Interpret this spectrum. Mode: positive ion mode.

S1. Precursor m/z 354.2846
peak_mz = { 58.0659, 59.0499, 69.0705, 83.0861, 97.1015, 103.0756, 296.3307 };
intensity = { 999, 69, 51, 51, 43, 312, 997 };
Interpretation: Best ion formula, uncertain: C17H40NO6+. A better scan would help confirm this. Confidence 0.84. It comes off at 305 s.

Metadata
Source: Homo sapiens
Acquired on: Q-Exactive MS
Study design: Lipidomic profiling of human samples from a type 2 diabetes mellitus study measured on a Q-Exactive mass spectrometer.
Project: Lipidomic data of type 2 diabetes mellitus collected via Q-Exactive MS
Keywords: metabolomics
